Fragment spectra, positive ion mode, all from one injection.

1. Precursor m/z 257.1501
major (> 33 %) at m/z 229.1554 [C11H21N2O3+ (CO lost)]	257.1498 [precursor].
moderate (8–33 %) at m/z 84.0446 [C4H6NO+ (C8H15NO3 lost)]	110.0702	120.0794	110.0944	86.0935	231.1185	239.1380 [C12H19N2O3+ (H2O lost)]	251.1484.
Assignment: Ion formula probably C12H21N2O4+. Observed at 1.3 min.

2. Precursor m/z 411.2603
major (> 33 %) at m/z 213.1231 [C10H17N2O3+ (C10H18N2O2 lost)].
moderate (8–33 %) at m/z 171.1499 [C9H19N2O+]	214.1272.
minor (≤ 8 %) at m/z 116.0688	316.1850 [C14H26N3O5+ (C6H9N lost)]	199.1439 [C10H19N2O2+]	84.0815 [C5H10N+]	129.1006.
Assignment: Likely CC(C)C(N)C(=O)NC(C(=O)N1CCCC1C(=O)N1CCCC1C(=O)O)C(C)C or a close isomer (C20H34N4O5, [M+H]+). Observed at 1.6 min.
Ranked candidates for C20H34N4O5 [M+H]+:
75% CC(C)C(N)C(=O)NC(C(=O)N1CCCC1C(=O)N1CCCC1C(=O)O)C(C)C
25% something else

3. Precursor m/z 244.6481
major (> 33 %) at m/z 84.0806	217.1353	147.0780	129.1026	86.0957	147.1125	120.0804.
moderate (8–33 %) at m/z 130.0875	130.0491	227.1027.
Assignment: Unknown. Observed at 0.8 min.

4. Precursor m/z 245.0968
major (> 33 %) at m/z 181.0983 [C9H13N2O2+ (CH4OS lost)].
moderate (8–33 %) at m/z 125.0713 [C6H9N2O+ (C4H8O2S lost)]	245.0955 [precursor].
minor (≤ 8 %) at m/z 182.1007	229.0654 [C9H13N2O3S+ (CH4 lost)].
Assignment: Tentatively Cyclo(L-Pro-OMet), C[S+]([O-])CCC1NC(=O)C2CCCN2C1=O or a related isomer (C10H16N2O3S, [M+H]+). Observed at 0.5 min.
Ranked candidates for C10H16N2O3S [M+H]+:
62% Cyclo(L-Pro-OMet), C[S+]([O-])CCC1NC(=O)C2CCCN2C1=O
38% something else

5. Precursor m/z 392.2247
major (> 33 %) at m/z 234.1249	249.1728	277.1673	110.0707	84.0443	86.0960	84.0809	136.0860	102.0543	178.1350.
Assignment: Low-mass fragments fit 110.0707 C5H8N3+, 102.0543 C4H8NO2+, 86.0960 C5H12N+, 84.0809 C5H10N+, 84.0443 C4H6NO+. Often a marker: 110.0707 (histidine immonium), 86.0960 (leucine or isoleucine immonium), 84.0809 (lysine or pipecolate immonium); isomers are possible. Observed at 1.3 min.

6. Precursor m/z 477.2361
major (> 33 %) at m/z 229.1551 [C11H21N2O3+]	249.0900	144.0800 [C10H10N+].
moderate (8–33 %) at m/z 217.0996 [C9H17N2O2S+]	360.6893	217.1164	214.0526 [C9H12NO3S+]	151.0620 [C6H7N4O+]	361.1916 [C15H29N4O4S+ (C5H8O3 lost)]	150.0546 [C8H8NO2+].
Assignment: C20H37N4O7S+; most likely C20H36N4O7S as [M+H]+. No structure assigned. A better scan would help confirm this. Observed at 1.6 min.
Ranked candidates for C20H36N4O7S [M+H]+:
7% CCC(C)C(NC(=O)C1CCCN1C(=O)C(CCS(C)=O)NC(=O)C(N)C(C)O)C(=O)O (in silico)
3% CC(C)CC(NC(=O)C1CCCN1C(=O)C(CCS(C)=O)NC(=O)C(N)C(C)O)C(=O)O (in silico)
90% something else

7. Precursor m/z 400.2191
major (> 33 %) at m/z 187.1084 [C8H15N2O3+]	270.1097 [C11H16N3O5+ (C6H14N2O lost)]	86.0957 [C5H12N+]	173.0916 [C7H13N2O3+]	201.0892 [C11H11N3O+•].
moderate (8–33 %) at m/z 102.0548 [C4H8NO2+]	84.0809 [C5H10N+]	340.1727 [C15H24N4O5+•]	325.1763 [C16H25N2O5+ (CH5N3O lost)]	183.1151.
Assignment: C17H30N5O6+; most likely C17H29N5O6 as [M+H]+. No structure assigned. Observed at 1.8 min.

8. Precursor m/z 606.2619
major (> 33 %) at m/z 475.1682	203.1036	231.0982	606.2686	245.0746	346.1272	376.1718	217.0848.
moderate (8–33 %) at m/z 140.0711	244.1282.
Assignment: Low-mass fragments fit 140.0711 C7H10NO2+. Observed at 1.8 min.

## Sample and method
Source: Escherichia coli
Mass spectrometer: maXis 4G
Preparation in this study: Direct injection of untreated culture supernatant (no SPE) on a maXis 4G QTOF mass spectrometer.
Setting: American Gut bloom isolates
Extract: untreated, no SPE
Method: direct injection, maXis 4G
Material: culture supernatant
Dataset: AMG Bloom Attack untreated supernatant
MassIVE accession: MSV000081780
